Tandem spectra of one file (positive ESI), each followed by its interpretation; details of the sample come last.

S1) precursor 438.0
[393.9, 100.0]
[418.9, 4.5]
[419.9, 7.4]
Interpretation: Reads as inorganic or metal-containing ion. It comes off at 8.1 min. CE 35.

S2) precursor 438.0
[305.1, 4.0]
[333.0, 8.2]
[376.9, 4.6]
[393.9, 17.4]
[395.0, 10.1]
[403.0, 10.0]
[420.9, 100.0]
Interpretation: Reads as inorganic or metal-containing ion. It comes off at 8.1 min. CE 35.

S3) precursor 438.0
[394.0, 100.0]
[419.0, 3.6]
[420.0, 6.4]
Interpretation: Reads as inorganic or metal-containing ion. This scan alone may not settle the call. It comes off at 8.1 min. CE 35.

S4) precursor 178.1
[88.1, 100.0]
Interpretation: Tentative composition C6H12NO3S+. This scan alone may not settle the call. It comes off at 8.1 min. CE 35.

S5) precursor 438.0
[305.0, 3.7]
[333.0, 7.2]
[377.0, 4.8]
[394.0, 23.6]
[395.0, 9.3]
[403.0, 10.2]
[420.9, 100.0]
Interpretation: Reads as inorganic or metal-containing ion. It comes off at 8.1 min. CE 35.

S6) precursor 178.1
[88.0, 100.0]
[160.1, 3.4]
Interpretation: Tentative composition C6H12NO3S+. This scan alone may not settle the call. It comes off at 8.1 min. CE 35.

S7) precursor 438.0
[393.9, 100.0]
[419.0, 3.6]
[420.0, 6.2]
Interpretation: Reads as inorganic or metal-containing ion. This scan alone may not settle the call. It comes off at 8.1 min. CE 35.

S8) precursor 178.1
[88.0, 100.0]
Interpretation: [M+H]+ of C6H11NO3S; a weak lead is 2-amino-3-prop-2-enylsulfinylpropanoic acid, C=CC[S+]([O-])CC(N)C(=O)O or something close to it. Class: Carboxylic acids and derivatives. This scan alone may not settle the call. It comes off at 8.1 min. CE 35.
Candidates for C6H11NO3S [M+H]+, with the chance of each: 2-amino-3-prop-2-enylsulfinylpropanoic acid, C=CC[S+]([O-])CC(N)C(=O)O 0.39 | S-(1-Propenyl)-cysteine sulfoxide, CC=C[S+]([O-])CC(N)C(=O)O 0.07 | not listed 0.54

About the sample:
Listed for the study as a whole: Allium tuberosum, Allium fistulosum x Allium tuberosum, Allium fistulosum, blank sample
Mass spectrometer: LTQ-FT (Thermo Fisher Scientific)
This injection: tissue: leaf; organism: Allium fistulosum x Allium tuberosum; cultivar: Nakamidori
Data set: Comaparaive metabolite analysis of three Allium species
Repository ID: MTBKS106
